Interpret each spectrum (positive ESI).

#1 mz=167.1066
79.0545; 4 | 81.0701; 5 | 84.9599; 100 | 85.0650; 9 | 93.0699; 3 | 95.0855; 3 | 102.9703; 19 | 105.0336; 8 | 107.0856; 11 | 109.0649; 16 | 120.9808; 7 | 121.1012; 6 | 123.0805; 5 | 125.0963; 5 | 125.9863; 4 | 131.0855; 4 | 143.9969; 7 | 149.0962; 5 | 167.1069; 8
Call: C10H15O2+; most likely C10H14O2 as [M+H]+. No structure assigned. Much of the strong signal is not assigned to this ion. tR 1.4 min.

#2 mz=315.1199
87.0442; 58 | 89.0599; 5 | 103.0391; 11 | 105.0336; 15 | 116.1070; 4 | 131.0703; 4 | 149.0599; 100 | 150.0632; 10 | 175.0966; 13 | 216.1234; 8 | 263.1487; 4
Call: Best ion formula, uncertain: C16H20NaO5+. Another ion of the same compound would help confirm this. tR 1.4 min.
Annotated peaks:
175.0966 = C8H15O4+
149.0599 = C9H9O2+
105.0336 = C7H5O+
103.0391 = C4H7O3+
89.0599 = C4H9O2+
87.0442 = C4H7O2+

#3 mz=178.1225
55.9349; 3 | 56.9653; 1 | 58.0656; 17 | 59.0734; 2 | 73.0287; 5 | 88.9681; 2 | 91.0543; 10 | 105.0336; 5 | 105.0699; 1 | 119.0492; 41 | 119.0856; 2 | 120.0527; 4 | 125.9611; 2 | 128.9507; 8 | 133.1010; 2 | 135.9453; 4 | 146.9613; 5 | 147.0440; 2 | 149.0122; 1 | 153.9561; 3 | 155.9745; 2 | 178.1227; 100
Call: C11H16NO+; most likely C11H16NO as [M]+. No structure assigned. tR 1.4 min.
Possible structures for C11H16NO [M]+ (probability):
trimethyl(phenacyl)azanium, C[N+](C)(C)CC(=O)c1ccccc1 (52%)
something else (48%)
Annotated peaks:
178.1227 = C11H16NO+ (precursor)
133.1010 = C10H13+ loss of CH3NO
119.0856 = C9H11+ loss of C2H5NO
119.0492 = C8H7O+ loss of C3H9N
105.0336 = C7H5O+ loss of C4H11N
91.0543 = C7H7+ loss of C4H9NO
58.0656 = C3H8N+

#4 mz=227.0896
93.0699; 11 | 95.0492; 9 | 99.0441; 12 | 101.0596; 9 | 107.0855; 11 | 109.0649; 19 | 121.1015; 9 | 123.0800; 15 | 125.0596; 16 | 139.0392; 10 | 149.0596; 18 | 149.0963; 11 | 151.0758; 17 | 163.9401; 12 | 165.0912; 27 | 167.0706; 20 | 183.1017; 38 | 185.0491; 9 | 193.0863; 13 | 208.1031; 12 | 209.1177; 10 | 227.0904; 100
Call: C9H16NaO5+; most likely C9H16O5 as [M+Na]+. No structure assigned. Another ion of the same compound would help confirm this. tR 1.4 min.
Annotated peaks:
227.0904 = C9H16NaO5+ (precursor)
167.0706 = C9H11O3+ loss of H5NaO2
151.0758 = C9H11O2+ loss of H5NaO3
149.0596 = C9H9O2+ loss of H7NaO3
139.0392 = C7H7O3+ loss of C2H9NaO2
125.0596 = C7H9O2+
123.0800 = C8H11O+
109.0649 = C7H9O+
107.0855 = C8H11+
101.0596 = C5H9O2+
99.0441 = C5H7O2+
95.0492 = C6H7O+
93.0699 = C7H9+

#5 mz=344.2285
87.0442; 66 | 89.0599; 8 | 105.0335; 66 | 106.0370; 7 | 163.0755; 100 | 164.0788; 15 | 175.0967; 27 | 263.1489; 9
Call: Likely heptaethylene glycol, OCCOCCOCCOCCOCCOCCOCCO (C14H30O8, [M+NH4]+). Likely class: Organooxygen compounds. tR 1.4 min.
Possible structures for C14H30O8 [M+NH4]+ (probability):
heptaethylene glycol, OCCOCCOCCOCCOCCOCCOCCO (73%)
something else (27%)
Annotated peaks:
263.1489 = C12H23O6+ loss of C2H11NO2
175.0967 = C8H15O4+
163.0755 = C10H11O2+
105.0335 = C7H5O+
89.0599 = C4H9O2+ from *CCOCCO
87.0442 = C4H7O2+

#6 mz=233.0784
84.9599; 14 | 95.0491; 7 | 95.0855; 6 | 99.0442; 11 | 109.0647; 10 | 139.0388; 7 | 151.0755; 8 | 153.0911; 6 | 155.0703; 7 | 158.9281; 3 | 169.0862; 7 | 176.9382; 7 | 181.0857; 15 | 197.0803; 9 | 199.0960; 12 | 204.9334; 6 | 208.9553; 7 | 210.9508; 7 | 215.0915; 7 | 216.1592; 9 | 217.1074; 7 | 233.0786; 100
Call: Best ion formula, uncertain: C11H14NaO4+. This scan alone may not settle the call. tR 1.4 min.
Annotated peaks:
233.0786 = C11H14NaO4+ (precursor)
197.0803 = C10H13O4+ loss of CHNa
181.0857 = C10H13O3+ loss of CHNaO
169.0862 = C9H13O3+ loss of C2HNaO
155.0703 = C8H11O3+ loss of C3H3NaO
153.0911 = C9H13O2+ loss of C2HNaO2
151.0755 = C9H11O2+ loss of C2H3NaO2
139.0388 = C7H7O3+ loss of C4H7NaO
109.0647 = C7H9O+
99.0442 = C5H7O2+
95.0855 = C7H11+
95.0491 = C6H7O+

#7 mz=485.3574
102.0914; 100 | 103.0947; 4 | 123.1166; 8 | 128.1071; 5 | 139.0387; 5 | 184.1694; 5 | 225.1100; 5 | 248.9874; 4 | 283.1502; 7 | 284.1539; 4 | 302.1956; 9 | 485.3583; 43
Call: Likely CC1(C)CC(OC(=O)CCC(=O)OC2CC(C)(C)N(CCO)C(C)(C)C2)CC(C)(C)N1CCO (C26H48N2O6, [M+H]+). Likely class: Piperidines. tR 1.4 min.
Possible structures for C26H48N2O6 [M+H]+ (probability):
CC1(C)CC(OC(=O)CCC(=O)OC2CC(C)(C)N(CCO)C(C)(C)C2)CC(C)(C)N1CCO (71%)
CCON1C(C)(C)CC(OC(=O)CCC(=O)OC2CC(C)(C)N(OCC)C(C)(C)C2)CC1(C)C (4%)
something else (25%)
Annotated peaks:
485.3583 = C26H49N2O6+ (precursor)
302.1956 = C15H28NO5+ from *OC(=O)CCC(=O)OC1CC(C)(C)N(CCO)C(C)(C)C1
184.1694 = C11H22NO+ from *C1CC(C)(C)N(CCO)C(C)(C)C1
139.0387 = C7H7O3+
128.1071 = C7H14NO+
123.1166 = C9H15+
102.0914 = C5H12NO+

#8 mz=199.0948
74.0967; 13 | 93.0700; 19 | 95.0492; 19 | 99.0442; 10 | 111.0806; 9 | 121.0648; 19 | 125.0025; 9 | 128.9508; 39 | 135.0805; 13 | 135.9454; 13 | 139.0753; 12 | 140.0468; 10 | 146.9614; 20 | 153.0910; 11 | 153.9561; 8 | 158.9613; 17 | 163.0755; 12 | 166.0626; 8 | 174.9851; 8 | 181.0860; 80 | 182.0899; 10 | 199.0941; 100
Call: Fragments with one fitting formula: 93.0700 C7H9+. tR 1.4 min.

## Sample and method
Sample origin: Homo sapiens
MS platform: Q Exactive
Time: day 1
Extract: ethanol-water (9:1)
Method: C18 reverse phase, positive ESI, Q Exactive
Material: arm skin swab
Tags: SEED, untargeted metabolomics, fecal
